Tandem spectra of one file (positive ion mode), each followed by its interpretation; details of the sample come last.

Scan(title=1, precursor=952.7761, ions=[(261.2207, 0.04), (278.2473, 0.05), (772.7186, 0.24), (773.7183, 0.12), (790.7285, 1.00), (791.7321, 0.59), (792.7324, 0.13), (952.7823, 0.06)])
Precursor loses C6H10O5 to 790.7285, C6H12O6 to 772.7186. Formula: undetermined. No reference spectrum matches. Retention 19.7 min.

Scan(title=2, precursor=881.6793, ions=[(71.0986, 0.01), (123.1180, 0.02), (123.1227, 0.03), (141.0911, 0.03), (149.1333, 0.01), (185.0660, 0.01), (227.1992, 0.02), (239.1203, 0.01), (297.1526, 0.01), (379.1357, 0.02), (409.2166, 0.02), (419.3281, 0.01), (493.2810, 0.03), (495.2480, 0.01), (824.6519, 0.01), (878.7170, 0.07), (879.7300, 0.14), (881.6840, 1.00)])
Ion formula probably C50H93N2O10+. This ion alone may not settle the call. Retention 19.7 min.

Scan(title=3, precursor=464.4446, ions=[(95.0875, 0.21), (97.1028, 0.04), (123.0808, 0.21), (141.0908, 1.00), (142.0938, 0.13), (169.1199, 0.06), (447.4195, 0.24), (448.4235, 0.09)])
Precursor loses NH3 to 447.4195. Tentative formulas, best first: C30H58NO2+ (score 0.81, explains 65%). If C30H58NO2+: assigned ions: 447.4195 C30H55O2+, 141.0908 C8H13O2+, 123.0808 C8H11O+, 97.1028 C7H13+. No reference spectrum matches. Retention 19.8 min.

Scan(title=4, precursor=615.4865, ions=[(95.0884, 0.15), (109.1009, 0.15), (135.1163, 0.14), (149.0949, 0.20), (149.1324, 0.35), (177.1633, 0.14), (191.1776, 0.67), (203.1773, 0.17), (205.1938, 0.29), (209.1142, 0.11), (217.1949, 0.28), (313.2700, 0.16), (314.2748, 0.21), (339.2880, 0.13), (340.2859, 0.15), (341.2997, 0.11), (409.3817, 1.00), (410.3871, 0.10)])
Formula: undetermined. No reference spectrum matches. Retention 19.8 min.

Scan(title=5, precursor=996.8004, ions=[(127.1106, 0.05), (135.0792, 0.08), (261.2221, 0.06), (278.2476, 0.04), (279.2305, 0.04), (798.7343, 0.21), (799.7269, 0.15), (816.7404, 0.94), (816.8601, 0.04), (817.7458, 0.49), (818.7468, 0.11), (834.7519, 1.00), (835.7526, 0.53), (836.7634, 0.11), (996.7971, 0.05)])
Precursor loses C6H10O5 to 834.7519, C6H12O6 to 816.7404. Formula: undetermined. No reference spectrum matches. Retention 19.9 min.

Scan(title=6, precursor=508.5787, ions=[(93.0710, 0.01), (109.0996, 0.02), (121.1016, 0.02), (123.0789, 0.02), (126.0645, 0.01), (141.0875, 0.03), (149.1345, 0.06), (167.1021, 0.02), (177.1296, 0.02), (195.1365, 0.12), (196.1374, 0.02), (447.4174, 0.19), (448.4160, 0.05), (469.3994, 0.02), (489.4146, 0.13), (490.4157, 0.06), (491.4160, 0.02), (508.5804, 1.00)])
Low-mass fragments fit 121.1016 C9H13+, 93.0710 C7H9+. Formula: undetermined. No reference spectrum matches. Retention 19.9 min.

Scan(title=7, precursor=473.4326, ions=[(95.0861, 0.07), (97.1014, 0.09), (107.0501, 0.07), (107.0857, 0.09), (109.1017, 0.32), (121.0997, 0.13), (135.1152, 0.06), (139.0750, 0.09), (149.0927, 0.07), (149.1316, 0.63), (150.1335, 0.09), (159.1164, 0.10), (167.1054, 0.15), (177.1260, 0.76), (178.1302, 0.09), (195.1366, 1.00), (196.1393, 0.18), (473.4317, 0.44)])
Tentative formulas, best first: C32H57O2+ (score 0.65, explains 79%). If C32H57O2+: fragment formulas: 195.1366 C12H19O2+, 177.1260 C12H17O+, 167.1054 C10H15O2+, 159.1164 C12H15+, 149.1316 C11H17+, 139.0750 C8H11O2+, 135.1152 C10H15+, 121.0997 C9H13+, 109.1017 C8H13+, 107.0857 C8H11+, 107.0501 C7H7O+, 97.1014 C7H13+, 95.0861 C7H11+. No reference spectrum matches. Retention 19.9 min.

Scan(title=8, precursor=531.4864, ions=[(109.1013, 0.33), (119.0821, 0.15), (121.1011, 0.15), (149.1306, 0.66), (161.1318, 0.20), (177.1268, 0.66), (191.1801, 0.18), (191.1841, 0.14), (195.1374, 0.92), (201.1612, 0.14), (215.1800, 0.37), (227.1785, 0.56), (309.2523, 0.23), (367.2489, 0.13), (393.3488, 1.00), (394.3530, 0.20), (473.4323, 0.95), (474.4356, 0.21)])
Tentative formulas, best first: C34H63N2O2+ (score 0.64, explains 86%). If right, neutral C34H62N2O2, [M+H]+. If C34H63N2O2+: main product ions: 473.4323 C32H57O2+, 393.3488 C24H45N2O2+, 309.2523 C18H33N2O2+, 227.1785 C17H23+, 215.1800 C16H23+, 195.1374 C12H19O2+, 191.1801 C14H23+, 177.1268 C12H17O+, 161.1318 C12H17+, 149.1306 C11H17+, 121.1011 C9H13+, 119.0821 C4H11N2O2+, 109.1013 C8H13+. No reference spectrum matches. Retention 20.0 min.

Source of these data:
Species: Euphorbia milii
MS platform: Maxis II q-TOF
Preparation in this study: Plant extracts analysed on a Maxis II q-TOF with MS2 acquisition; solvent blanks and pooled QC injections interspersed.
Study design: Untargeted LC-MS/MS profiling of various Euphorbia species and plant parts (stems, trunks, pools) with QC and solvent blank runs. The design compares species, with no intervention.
Sample metadata: material: stem
Study: Various plant parts
